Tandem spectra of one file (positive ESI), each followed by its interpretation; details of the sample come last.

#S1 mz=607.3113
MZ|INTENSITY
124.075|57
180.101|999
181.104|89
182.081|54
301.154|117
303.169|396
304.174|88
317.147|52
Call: Ion C33H43N4O7+, likely [M+H]+ of C33H42N4O7; structure open. Class: Tetrapyrroles and derivatives. Retention time: 265 s.
Peak assignments: 124.075: C7H10NO+; 180.101: C10H14NO2+; 182.081: C9H12NO3+; 301.154: C17H21N2O3+; 303.169: C17H23N2O3+; 317.147: C17H21N2O4+

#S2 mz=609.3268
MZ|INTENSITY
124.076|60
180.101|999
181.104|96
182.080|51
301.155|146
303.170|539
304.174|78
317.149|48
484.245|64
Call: Ion C33H45N4O7+, likely [M+H]+ of C33H44N4O7; structure open. Class: Tetrapyrroles and derivatives. Retention time: 267 s.
Chance of each structure for C33H44N4O7 [M+H]+: CCC1=C(C)C(Cc2[nH]c(Cc3[nH]c(CC4NC(=O)C(C)=C4CCO)c(C)c3CCC(=O)O)c(CCC(=O)O)c2C)NC1=O 30%; CC=C1C(=O)NC(Cc2[nH]c(Cc3[nH]c(=CC4NC(=O)C(C)C4CC)c(=CO)c3CCC(=O)O)c(CCC(=O)O)c2C)C1C 4%; CCC1C(=O)NC(Cc2[nH]c(Cc3[nH]c(C=C4NC(=O)C(C)C4CC)c(C)c3CCC(=O)O)c(CCC(=O)O)c2C)C1=CO 4%; other 62%
Peak assignments: 124.076: C7H10NO+; 180.101: C10H14NO2+; 182.080: C9H12NO3+; 301.155: C17H21N2O3+; 303.170: C17H23N2O3+; 317.149: C17H21N2O4+

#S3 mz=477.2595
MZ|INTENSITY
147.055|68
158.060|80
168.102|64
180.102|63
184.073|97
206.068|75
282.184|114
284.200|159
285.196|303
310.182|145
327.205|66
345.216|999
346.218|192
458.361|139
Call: Ion C25H37N2O7+, likely [M+H]+ of C25H36N2O7; structure open. Retention time: 272 s.
Peak assignments: 147.055: C8H7N2O+; 158.060: C10H8NO+; 168.102: C9H14NO2+; 180.102: C10H14NO2+; 282.184: C19H24NO+; 284.200: C19H26NO+; 285.196: C18H25N2O+; 327.205: C20H27N2O2+; 345.216: C20H29N2O3+

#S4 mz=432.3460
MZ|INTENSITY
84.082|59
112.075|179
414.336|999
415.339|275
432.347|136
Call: Tentatively CC1CNC2C(C)C3C(CC4C5CCC6CC(O)CCC6(C)C5CCC43C)OC2(O)C1 or a related isomer (C27H45NO3, [M+H]+). Class: Steroids and steroid derivatives. Retention time: 274 s.
Chance of each structure for C27H45NO3 [M+H]+: CC1CNC2C(C)C3C(CC4C5CCC6CC(O)CCC6(C)C5CCC43C)OC2(O)C1 35%; CC1CNC2(CC1O)OC1CC3C4CCC5CC(O)CCC5(C)C4CCC3(C)C1C2C 6%; Peimine, CC1CCC2N(C1)CC1C3CC4C(CC(O)C5CC(O)CCC54C)C3CCC1C2(C)O 3%; other 56%
Peak assignments: 112.075: C6H10NO+; 414.336: C27H44NO2+; 432.347: C27H46NO3+ precursor

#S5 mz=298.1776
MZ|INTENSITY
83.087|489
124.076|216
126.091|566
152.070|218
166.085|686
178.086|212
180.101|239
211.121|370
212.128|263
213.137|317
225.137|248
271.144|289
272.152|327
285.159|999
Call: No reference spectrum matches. No formula scored well. Retention time: 251 s.

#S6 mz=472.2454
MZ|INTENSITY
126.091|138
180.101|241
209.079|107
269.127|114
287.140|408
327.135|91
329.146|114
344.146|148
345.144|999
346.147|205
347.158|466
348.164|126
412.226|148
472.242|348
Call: Tentative composition C25H34N3O6+. This scan alone may not settle the call. Retention time: 264 s.
Peak assignments: 126.091: C7H12NO+; 180.101: C10H14NO2+; 209.079: C9H11N3O3+•; 269.127: C16H17N2O2+; 287.140: C16H19N2O3+; 327.135: C18H19N2O4+; 345.144: C18H21N2O5+; 347.158: C18H23N2O5+; 472.242: C25H34N3O6+ precursor

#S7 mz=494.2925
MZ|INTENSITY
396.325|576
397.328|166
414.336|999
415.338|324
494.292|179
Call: Ion C27H44NO5S+, likely [M+H]+ of C27H43NO5S; structure open. Retention time: 256 s.
Peak assignments: 396.325: C27H42NO+; 414.336: C27H44NO2+; 494.292: C27H44NO5S+ precursor

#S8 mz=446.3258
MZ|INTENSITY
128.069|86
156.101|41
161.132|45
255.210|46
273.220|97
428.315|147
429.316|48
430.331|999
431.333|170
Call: Composition C27H44NO4+; not identified further. Retention time: 263 s.

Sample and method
Organism or sample type: Homo sapiens
Acquired on: maXis
Study design: Human fecal samples were collected at baseline and after ketone supplementation added to a ketogenic diet. The untargeted metabolomics design compares the same participants before and after supplementation.
Preparation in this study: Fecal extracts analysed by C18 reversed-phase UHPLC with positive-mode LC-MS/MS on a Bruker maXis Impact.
Method: C18 RP-UHPLC, positive mode, Bruker maXis Impact
Material: feces
Time: baseline
Treatment: baseline before ketone supplementation
Data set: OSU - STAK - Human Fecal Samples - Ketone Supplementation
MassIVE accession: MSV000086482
